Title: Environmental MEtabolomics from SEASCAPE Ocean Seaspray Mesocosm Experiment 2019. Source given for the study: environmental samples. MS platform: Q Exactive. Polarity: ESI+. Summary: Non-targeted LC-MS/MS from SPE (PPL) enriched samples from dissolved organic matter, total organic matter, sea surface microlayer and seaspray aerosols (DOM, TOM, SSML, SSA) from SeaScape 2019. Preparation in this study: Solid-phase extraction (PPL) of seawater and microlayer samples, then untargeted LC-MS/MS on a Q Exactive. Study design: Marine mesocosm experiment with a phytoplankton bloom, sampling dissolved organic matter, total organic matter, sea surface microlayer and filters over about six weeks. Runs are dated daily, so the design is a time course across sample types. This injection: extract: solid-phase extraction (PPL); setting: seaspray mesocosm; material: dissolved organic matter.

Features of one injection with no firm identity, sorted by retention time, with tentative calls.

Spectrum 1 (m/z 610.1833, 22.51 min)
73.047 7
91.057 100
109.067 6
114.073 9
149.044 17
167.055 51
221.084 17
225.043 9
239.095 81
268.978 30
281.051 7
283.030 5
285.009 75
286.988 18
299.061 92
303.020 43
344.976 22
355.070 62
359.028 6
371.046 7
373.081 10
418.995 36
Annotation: Likely siloxane background ion.

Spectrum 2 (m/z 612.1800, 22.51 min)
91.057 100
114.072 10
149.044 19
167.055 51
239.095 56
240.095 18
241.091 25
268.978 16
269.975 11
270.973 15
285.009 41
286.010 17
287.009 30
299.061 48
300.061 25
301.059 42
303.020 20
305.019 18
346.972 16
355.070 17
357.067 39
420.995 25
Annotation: Likely siloxane background ion. This scan alone may not settle the call.

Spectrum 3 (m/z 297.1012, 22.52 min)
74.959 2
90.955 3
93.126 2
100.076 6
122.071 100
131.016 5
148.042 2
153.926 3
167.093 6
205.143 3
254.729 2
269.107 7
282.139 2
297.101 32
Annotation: Ion formula probably C12H17N4O3S+.
Peak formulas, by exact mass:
- 100.076 C5H10NO+
- 122.071 C6H8N3+
- 131.016 C5H7O2S+
- 167.093 C7H11N4O+
- 269.107 C11H17N4O2S+ (loss of CO)
- 297.101 C12H17N4O3S+ (precursor)

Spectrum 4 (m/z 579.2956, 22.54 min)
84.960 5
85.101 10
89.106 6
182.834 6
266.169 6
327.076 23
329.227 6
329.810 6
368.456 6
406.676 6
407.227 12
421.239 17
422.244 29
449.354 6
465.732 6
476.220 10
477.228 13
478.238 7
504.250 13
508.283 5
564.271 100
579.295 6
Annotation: Likely formula C35H38N4O4 ([M+H]+, ion C35H39N4O4+). Class: Tetrapyrroles and derivatives. This scan alone may not settle the call.
Peak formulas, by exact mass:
- 85.101 C6H13+
- 89.106 C4H13N2+
- 327.076 C20H11N2O3+
- 329.227 C25H29+
- 421.239 C28H29N4+
- 422.244 C25H32N3O3+
- 476.220 C32H30NO3+
- 477.228 C30H29N4O2+
- 478.238 C32H32NO3+
- 504.250 C32H32N4O2+•
- 508.283 C34H38NO3+ (loss of CHN3O)
- 564.271 C34H36N4O4+•
- 579.295 C35H39N4O4+ (precursor)
Possible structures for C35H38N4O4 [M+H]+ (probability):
- CCC1=C(C)C2=NC1=CC1=C(C)C3=C(O)CC(=C4NC(=C(C)C5=NC(=C2)C(C(C)=O)=C5C)C(C)C4CCC(=O)OC)C3=N1 (10%)
- CCC(O)=C1C2=NC(=C1C)C=C1NC(=C3CC(=O)C4=C(C)C(=CC5=NC(=C2)C(C)=C5CC)N=C34)C(CCC(=O)OC)C1C (4%)
- something else (86%)

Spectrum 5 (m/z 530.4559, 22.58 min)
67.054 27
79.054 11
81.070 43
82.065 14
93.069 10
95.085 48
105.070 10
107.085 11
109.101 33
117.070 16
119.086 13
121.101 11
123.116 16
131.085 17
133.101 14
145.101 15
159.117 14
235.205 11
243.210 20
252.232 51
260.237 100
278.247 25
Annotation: Likely formula C34H59NO3 ([M+H]+, ion C34H60NO3+). Class: Fatty Acyls.
Peak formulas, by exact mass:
- 67.054 C5H7+
- 79.054 C6H7+
- 81.070 C6H9+
- 82.065 C5H8N+
- 93.069 C7H9+
- 95.085 C7H11+
- 105.070 C8H9+
- 107.085 C8H11+
- 109.101 C8H13+
- 117.070 C9H9+
- 119.086 C9H11+
- 121.101 C9H13+
- 123.116 C9H15+
- 131.085 C10H11+
- 133.101 C10H13+
- 145.101 C11H13+
- 159.117 C12H15+
- 235.205 C16H27O+
- 243.210 C18H27+
- 252.232 C16H30NO+
- 260.237 C18H30N+
- 278.247 C18H32NO+

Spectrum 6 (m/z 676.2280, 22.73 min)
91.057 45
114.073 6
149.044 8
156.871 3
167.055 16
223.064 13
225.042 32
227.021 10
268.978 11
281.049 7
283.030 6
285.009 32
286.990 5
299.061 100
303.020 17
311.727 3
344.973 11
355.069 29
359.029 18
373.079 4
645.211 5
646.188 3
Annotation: Likely siloxane background ion.

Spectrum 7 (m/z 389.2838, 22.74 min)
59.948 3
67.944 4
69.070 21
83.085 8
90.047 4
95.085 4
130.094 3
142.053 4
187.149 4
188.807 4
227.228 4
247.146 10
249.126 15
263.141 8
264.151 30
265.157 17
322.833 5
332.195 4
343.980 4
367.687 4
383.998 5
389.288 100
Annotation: Low-mass fragments fit 95.085 C7H11+, 83.085 C6H11+, 69.070 C5H9+.

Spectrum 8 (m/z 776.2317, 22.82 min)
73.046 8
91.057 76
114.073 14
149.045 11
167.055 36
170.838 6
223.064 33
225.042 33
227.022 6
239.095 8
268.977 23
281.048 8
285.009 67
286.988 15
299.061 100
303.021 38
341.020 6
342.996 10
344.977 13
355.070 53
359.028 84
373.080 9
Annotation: Likely siloxane background ion.

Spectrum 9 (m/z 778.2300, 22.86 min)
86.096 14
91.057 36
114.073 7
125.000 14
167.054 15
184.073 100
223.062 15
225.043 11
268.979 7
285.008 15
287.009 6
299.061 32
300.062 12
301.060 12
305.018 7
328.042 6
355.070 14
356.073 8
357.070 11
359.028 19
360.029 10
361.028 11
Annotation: Likely siloxane background ion.

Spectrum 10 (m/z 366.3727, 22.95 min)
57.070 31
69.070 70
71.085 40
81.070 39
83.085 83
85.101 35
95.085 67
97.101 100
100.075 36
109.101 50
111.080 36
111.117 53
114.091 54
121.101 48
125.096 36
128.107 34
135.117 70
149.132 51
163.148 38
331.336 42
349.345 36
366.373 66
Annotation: A weak lead: FA 24:1 amide, C24H47NO, [M+H]+.
Peak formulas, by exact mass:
- 57.070 C4H9+
- 69.070 C5H9+
- 71.085 C5H11+
- 81.070 C6H9+
- 83.085 C6H11+
- 85.101 C6H13+
- 95.085 C7H11+
- 97.101 C7H13+
- 100.075 C5H10NO+
- 109.101 C8H13+
- 111.080 C7H11O+
- 111.117 C8H15+
- 114.091 C6H12NO+
- 121.101 C9H13+
- 125.096 C8H13O+
- 128.107 C7H14NO+
- 135.117 C10H15+
- 149.132 C11H17+
- 163.148 C12H19+
- 331.336 C24H43+ (loss of H2O + NH3)
- 349.345 C24H45O+ (loss of NH3)
- 366.373 C24H48NO+ (precursor)

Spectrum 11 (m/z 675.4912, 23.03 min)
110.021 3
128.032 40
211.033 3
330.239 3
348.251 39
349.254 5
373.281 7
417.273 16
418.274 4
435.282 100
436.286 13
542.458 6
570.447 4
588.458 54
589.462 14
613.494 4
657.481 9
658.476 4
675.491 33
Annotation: [M+Na]+ of C37H68N2O7; a weak lead is CC(C)CCCCCCCC=CCCC(=O)OC(CCCCCCCCCCCC(C)C)CC(=O)NCC(=O)NC(CO)C(=O)O or something close to it. Class: Carboxylic acids and derivatives.
Peak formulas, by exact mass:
- 128.032 C3H7NNaO3+
- 348.251 C19H35NNaO3+
- 373.281 C21H38N2NaO2+
- 417.273 C22H38N2NaO4+
- 435.282 C22H40N2NaO5+
- 570.447 C34H61NNaO4+
- 588.458 C34H63NNaO5+ (loss of C3H5NO2)
- 657.481 C37H66N2NaO6+ (loss of H2O)
- 675.491 C37H68N2NaO7+ (precursor)
Possible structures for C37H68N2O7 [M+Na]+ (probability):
- CC(C)CCCCCCCC=CCCC(=O)OC(CCCCCCCCCCCC(C)C)CC(=O)NCC(=O)NC(CO)C(=O)O (41%)
- CCCCCC=CCCCCCCCC(=O)OC(CCCCCCCC)CCCCCCCC(=O)NCC(=O)NC(CO)C(=O)O (10%)
- CCCCCC=CCCCCCCCC(=O)OC(CCCCCCC)CCCCCCCCC(=O)NCC(=O)NC(CO)C(=O)O (in silico) (4%)
- something else (45%)

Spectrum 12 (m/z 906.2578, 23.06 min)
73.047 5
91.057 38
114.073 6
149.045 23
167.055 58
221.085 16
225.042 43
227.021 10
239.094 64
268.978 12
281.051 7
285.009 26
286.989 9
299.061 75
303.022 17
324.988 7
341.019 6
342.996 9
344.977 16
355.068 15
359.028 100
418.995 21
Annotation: Likely siloxane background ion.

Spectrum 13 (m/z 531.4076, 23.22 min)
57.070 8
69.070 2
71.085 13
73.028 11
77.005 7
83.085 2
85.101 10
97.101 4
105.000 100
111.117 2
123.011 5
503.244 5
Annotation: Likely CCCCCCCCCCCCOC(=O)CCSCCC(=O)OCCCCCCC(O)CCCCC or a close isomer (C30H58O5S, [M+H]+). Class: Carboxylic acids and derivatives.
Peak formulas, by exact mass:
- 57.070 C4H9+
- 71.085 C5H11+
- 73.028 C3H5O2+
- 77.005 C2H5OS+
- 85.101 C6H13+
- 105.000 C3H5O2S+
- 123.011 C3H7O3S+
Possible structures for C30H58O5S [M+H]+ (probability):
- Didodecyl 3,3'-sulphinylbispropionate, CCCCCCCCCCCCOC(=O)CC[S+]([O-])CCC(=O)OCCCCCCCCCCCC (30%)
- CCCCCCCCCCCCOC(=O)CCSCCC(=O)OCCCCCCC(O)CCCCC (5%)
- CCCCCCCCCCCCOC(=O)CCSCC(O)C(=O)OCCCCCCCCCCCC (4%)
- CC(C)CCCCCCCCCOC(=O)CC[S+]([O-])CCC(=O)OCCCCCCCCCC(C)C (in silico) (3%)
- CCCCCCCCCCCCOC(=O)CCSCCC(=O)OCCCCCCCCCCCCO (in silico) (3%)
- something else (55%)

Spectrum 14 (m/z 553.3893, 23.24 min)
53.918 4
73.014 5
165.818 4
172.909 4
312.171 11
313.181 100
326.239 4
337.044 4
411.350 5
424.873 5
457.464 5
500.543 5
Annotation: [M+Na]+ of C30H58O5S; a weak lead is Didodecyl 3,3'-sulphinylbispropionate, CCCCCCCCCCCCOC(=O)CC[S+]([O-])CCC(=O)OCCCCCCCCCCCC or something close to it.
Peak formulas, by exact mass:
- 313.181 C15H30NaO3S+
Possible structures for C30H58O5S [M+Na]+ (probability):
- Didodecyl 3,3'-sulphinylbispropionate, CCCCCCCCCCCCOC(=O)CC[S+]([O-])CCC(=O)OCCCCCCCCCCCC (56%)
- something else (44%)

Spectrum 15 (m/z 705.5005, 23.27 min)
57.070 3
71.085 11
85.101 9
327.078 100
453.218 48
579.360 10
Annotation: Ion formula probably C45H70O4P+. Class: Organic phosphoric acids and derivatives.
Peak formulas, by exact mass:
- 71.085 C5H11+
- 85.101 C6H13+
- 327.078 C18H16O4P+
- 453.218 C27H34O4P+
- 579.360 C36H52O4P+
Possible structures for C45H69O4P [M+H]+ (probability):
- tris(2-nonylphenyl) phosphate, CCCCCCCCCc1ccccc1OP(=O)(Oc1ccccc1CCCCCCCCC)Oc1ccccc1CCCCCCCCC (9%)
- tris[2-(7-methyloctyl)phenyl] phosphate, CC(C)CCCCCCc1ccccc1OP(=O)(Oc1ccccc1CCCCCCC(C)C)Oc1ccccc1CCCCCCC(C)C (7%)
- tris(4-nonylphenyl) phosphate, CCCCCCCCCc1ccc(OP(=O)(Oc2ccc(CCCCCCCCC)cc2)Oc2ccc(CCCCCCCCC)cc2)cc1 (7%)
- CCCCCCC(C)(C)c1ccc(OP(=O)(Oc2ccc(C(C)(C)CCCCCC)cc2)Oc2ccc(C(C)(C)CCCCCC)cc2)cc1 (in silico) (4%)
- something else (73%)

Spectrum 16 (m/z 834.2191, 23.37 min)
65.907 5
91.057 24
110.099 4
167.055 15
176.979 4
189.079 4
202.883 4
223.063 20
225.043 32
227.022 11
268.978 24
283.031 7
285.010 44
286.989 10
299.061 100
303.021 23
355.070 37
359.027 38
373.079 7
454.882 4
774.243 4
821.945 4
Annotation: Likely siloxane background ion.

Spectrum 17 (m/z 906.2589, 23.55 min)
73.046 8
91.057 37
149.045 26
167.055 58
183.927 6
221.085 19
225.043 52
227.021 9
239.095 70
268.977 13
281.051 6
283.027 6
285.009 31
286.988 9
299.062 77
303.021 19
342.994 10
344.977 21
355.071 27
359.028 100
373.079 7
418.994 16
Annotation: Likely siloxane background ion.

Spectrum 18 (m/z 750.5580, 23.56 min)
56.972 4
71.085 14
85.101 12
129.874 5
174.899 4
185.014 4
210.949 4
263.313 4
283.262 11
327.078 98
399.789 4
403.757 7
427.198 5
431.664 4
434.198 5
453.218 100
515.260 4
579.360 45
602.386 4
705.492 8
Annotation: Low-mass fragments fit 85.101 C6H13+, 71.085 C5H11+. Formula candidates: C47H77NO4P+ (58% of fragment height).

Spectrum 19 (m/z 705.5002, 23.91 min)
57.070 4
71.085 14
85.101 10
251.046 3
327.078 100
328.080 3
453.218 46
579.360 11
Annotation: Ion formula probably C45H70O4P+. Class: Organic phosphoric acids and derivatives.
Peak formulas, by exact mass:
- 71.085 C5H11+
- 85.101 C6H13+
- 327.078 C18H16O4P+
- 453.218 C27H34O4P+
- 579.360 C36H52O4P+
Possible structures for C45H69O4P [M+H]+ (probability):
- tris(2-nonylphenyl) phosphate, CCCCCCCCCc1ccccc1OP(=O)(Oc1ccccc1CCCCCCCCC)Oc1ccccc1CCCCCCCCC (9%)
- tris[2-(7-methyloctyl)phenyl] phosphate, CC(C)CCCCCCc1ccccc1OP(=O)(Oc1ccccc1CCCCCCC(C)C)Oc1ccccc1CCCCCCC(C)C (7%)
- tris(4-nonylphenyl) phosphate, CCCCCCCCCc1ccc(OP(=O)(Oc2ccc(CCCCCCCCC)cc2)Oc2ccc(CCCCCCCCC)cc2)cc1 (7%)
- CCCCCCC(C)(C)c1ccc(OP(=O)(Oc2ccc(C(C)(C)CCCCCC)cc2)Oc2ccc(C(C)(C)CCCCCC)cc2)cc1 (in silico) (4%)
- something else (73%)

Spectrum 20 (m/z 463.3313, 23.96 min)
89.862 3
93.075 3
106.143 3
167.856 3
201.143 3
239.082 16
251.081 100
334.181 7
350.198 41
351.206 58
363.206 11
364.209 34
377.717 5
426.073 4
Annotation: [M+H]+ of C30H42N2O2; a weak lead is 1,4-bis(octylamino)anthracene-9,10-dione, CCCCCCCCNc1ccc(NCCCCCCCC)c2c1C(=O)c1ccccc1C2=O or something close to it. Class: Anthracenes.
Peak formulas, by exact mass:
- 239.082 C14H11N2O2+
- 251.081 C15H11N2O2+
- 334.181 C22H24NO2+
- 350.198 C22H26N2O2+•
- 351.206 C22H27N2O2+
- 363.206 C23H27N2O2+
Possible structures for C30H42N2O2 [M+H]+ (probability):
- 1,4-bis(octylamino)anthracene-9,10-dione, CCCCCCCCNc1ccc(NCCCCCCCC)c2c1C(=O)c1ccccc1C2=O (26%)
- 1,4-bis(2-ethylhexylamino)anthracene-9,10-dione, CCCCC(CC)CNc1ccc(NCC(CC)CCCC)c2c1C(=O)c1ccccc1C2=O (26%)
- something else (48%)

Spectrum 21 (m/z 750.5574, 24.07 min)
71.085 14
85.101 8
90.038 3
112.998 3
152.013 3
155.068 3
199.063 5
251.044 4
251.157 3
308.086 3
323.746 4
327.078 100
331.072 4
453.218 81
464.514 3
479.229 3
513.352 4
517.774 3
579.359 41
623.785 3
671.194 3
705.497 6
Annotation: Low-mass fragments fit 85.101 C6H13+, 71.085 C5H11+.

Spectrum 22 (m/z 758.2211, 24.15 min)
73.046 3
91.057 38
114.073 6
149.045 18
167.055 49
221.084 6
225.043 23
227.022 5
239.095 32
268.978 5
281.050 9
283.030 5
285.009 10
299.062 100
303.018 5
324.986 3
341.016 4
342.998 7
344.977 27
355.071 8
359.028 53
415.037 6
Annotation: Likely siloxane background ion.
